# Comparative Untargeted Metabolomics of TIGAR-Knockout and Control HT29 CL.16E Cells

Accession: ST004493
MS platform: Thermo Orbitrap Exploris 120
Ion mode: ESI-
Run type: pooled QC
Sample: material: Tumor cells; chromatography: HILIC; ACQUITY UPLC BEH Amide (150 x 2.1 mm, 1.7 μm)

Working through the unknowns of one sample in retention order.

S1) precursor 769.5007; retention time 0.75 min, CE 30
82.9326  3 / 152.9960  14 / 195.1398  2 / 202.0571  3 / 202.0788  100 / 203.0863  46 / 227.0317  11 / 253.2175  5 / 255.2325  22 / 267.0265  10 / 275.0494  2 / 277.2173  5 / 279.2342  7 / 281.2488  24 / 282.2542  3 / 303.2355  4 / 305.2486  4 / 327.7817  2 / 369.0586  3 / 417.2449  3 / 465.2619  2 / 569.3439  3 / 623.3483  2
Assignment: Ion formula probably C40H75NaO10P-.
Peak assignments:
253.2175: C16H29O2-
255.2325: C16H31O2-
277.2173: C18H29O2-
281.2488: C18H33O2-
305.2486: C20H33O2-

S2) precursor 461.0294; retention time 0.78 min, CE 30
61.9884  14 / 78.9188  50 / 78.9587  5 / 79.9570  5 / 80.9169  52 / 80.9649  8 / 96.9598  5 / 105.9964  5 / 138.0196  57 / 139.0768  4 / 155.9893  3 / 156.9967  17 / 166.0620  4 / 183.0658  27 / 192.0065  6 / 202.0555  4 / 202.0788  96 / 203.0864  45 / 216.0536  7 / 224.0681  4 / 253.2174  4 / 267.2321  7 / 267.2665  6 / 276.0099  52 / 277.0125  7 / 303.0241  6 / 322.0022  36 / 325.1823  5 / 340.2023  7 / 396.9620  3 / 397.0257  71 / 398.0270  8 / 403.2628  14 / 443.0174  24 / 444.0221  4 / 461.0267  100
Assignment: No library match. Candidate ion formulas, none certain: C19H13N2O10S- (score 0.29, explains 77%).

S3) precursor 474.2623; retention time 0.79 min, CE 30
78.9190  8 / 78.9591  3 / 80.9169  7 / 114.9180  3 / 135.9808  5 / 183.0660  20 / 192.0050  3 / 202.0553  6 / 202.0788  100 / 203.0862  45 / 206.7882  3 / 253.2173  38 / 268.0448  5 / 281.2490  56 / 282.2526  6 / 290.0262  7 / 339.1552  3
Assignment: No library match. Candidate ion formulas, none certain: C23H41NO7P- (score 0.92, explains 68%). The first would be C23H42NO7P as [M-H]-. Assuming C23H41NO7P-: peaks explained: 281.2490 C18H33O2-, 253.2173 C16H29O2-, 183.0660 C9H11O4-, 135.9808 C2H3NO4P-. The spectrum may be mixed.

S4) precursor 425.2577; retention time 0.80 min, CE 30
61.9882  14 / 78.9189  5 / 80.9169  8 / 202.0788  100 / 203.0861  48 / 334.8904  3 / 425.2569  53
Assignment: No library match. Candidate ion formulas, none certain: C22H38N2O4P- (score 0.09, explains 75%).

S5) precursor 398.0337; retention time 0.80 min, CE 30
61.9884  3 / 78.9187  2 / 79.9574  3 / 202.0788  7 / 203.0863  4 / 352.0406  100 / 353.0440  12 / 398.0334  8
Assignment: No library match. Candidate ion formulas, none certain: C19H12NO7S- (score 0.53, explains 72%). The first would be C19H13NO7S as [M-H]-.

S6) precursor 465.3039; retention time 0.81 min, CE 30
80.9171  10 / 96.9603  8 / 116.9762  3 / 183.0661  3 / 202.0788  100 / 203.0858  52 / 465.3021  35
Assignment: Ion formula probably C27H45O4S-. The spectrum may be mixed.

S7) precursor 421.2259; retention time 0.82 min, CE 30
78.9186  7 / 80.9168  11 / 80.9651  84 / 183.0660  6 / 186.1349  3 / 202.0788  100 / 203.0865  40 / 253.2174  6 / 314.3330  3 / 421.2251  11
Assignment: Ion formula C20H37O7S-; adduct and structure open. Likely class: Fatty Acyls.
Peak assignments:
80.9651: HO3S-
183.0660: C9H11O4-
253.2174: C16H29O2-
421.2251: precursor

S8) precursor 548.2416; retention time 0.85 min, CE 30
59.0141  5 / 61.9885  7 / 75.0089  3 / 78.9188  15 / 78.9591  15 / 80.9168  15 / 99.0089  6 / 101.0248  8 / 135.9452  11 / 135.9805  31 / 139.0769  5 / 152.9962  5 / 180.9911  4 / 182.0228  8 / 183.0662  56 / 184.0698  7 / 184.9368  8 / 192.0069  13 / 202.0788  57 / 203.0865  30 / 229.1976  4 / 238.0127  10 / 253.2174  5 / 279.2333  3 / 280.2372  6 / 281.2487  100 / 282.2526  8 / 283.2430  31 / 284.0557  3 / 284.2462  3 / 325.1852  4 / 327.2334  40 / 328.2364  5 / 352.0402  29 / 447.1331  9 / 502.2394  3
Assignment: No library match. Candidate ion formulas, none certain: C28H39NO8P- (score 0.62, explains 76%). The first would be C28H40NO8P as [M-H]-. Assuming C28H39NO8P-: peaks explained: 327.2334 C22H31O2-, 283.2430 C21H31-, 281.2487 C18H33O2-, 253.2174 C16H29O2-, 238.0127 C6H9NO7P-, 192.0069 C5H7NO5P-, 183.0662 C9H11O4-, 182.0228 C4H9NO5P-, 180.9911 C4H6O6P-, 152.9962 C3H6O5P-, 139.0769 C8H11O2-, 135.9805 C2H3NO4P-, 101.0248 C4H5O3-, 99.0089 C4H3O3-, 78.9591 O3P-, 59.0141 C2H3O2-.

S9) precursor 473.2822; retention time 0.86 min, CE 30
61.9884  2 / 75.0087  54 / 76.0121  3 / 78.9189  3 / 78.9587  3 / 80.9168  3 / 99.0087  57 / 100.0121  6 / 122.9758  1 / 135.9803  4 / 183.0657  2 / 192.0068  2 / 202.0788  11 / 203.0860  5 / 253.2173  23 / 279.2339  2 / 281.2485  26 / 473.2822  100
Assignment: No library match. No formula scored well.

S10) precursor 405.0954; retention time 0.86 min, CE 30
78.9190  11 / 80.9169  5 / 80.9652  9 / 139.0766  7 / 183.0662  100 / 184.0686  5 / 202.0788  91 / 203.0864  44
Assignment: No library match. No formula scored well.

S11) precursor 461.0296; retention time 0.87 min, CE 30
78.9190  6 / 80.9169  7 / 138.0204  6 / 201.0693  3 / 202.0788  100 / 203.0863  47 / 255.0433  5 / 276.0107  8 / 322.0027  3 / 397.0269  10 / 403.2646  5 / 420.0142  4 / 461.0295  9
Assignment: Reads as copper adduct ion (CuC18H22O8S-).

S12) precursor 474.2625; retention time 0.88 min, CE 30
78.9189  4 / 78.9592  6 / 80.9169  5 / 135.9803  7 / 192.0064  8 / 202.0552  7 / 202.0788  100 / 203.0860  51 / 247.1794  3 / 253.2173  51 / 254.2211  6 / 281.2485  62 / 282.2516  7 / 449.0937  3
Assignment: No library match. Candidate ion formulas, none certain: C23H41NO7P- (score 0.90, explains 80%). The first would be C23H42NO7P as [M-H]-. Assuming C23H41NO7P-: assigned ions: 281.2485 C18H33O2-, 253.2173 C16H29O2-, 192.0064 C5H7NO5P-, 135.9803 C2H3NO4P-, 78.9592 O3P-. The spectrum may be mixed.

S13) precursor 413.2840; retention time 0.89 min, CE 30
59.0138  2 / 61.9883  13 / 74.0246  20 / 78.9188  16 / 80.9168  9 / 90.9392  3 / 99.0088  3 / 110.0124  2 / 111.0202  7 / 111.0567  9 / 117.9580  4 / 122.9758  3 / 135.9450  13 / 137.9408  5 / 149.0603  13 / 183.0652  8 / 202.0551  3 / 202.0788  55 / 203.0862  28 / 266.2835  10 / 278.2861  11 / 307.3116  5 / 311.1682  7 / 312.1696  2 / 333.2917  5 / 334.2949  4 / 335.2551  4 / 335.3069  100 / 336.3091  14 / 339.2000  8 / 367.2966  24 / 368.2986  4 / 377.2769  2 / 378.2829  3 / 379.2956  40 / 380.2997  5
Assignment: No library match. Candidate ion formulas, none certain: C22H41N2O3S- (score 0.29, explains 72%). Neutral losses: H2S to 379.2956.

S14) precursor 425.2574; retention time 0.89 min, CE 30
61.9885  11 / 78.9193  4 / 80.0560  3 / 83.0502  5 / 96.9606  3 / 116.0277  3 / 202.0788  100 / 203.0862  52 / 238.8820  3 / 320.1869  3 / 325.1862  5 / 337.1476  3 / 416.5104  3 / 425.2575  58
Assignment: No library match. Candidate ion formulas, none certain: C22H38N2O4P- (score 0.23, explains 66%).

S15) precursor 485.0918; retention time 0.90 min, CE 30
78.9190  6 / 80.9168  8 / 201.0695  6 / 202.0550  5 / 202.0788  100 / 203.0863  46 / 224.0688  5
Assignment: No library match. Candidate ion formulas, none certain: C25H17N4O5S- (score 0.17, explains 82%).

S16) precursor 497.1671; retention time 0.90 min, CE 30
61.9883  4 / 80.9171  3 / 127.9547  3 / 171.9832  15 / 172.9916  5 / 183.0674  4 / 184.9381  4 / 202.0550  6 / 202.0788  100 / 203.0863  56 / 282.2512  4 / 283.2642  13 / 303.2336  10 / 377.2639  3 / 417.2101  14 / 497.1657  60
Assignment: Likely formula C24H34O7S2 ([M-H]-, ion C24H33O7S2-). Likely class: Benzene and substituted derivatives. A better scan would help confirm this.
Peak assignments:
171.9832: C6H4O4S-•
172.9916: C6H5O4S-
303.2336: C20H31O2-
417.2101: C24H33O4S-
497.1657: precursor
Chance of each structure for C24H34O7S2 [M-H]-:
0.16 4-dodecyl-2-(4-sulfophenoxy)benzenesulfonic acid, CCCCCCCCCCCCc1ccc(S(=O)(=O)O)c(Oc2ccc(S(=O)(=O)O)cc2)c1
0.05 3-dodecyl-4-(4-sulfophenoxy)benzenesulfonic acid, CCCCCCCCCCCCc1cc(S(=O)(=O)O)ccc1Oc1ccc(S(=O)(=O)O)cc1
0.05 5-dodecyl-2-(4-sulfophenoxy)benzenesulfonic acid, CCCCCCCCCCCCc1ccc(Oc2ccc(S(=O)(=O)O)cc2)c(S(=O)(=O)O)c1
0.04 2-dodecyl-6-(4-sulfophenoxy)benzenesulfonic acid, CCCCCCCCCCCCc1cccc(Oc2ccc(S(=O)(=O)O)cc2)c1S(=O)(=O)O
0.70 something else
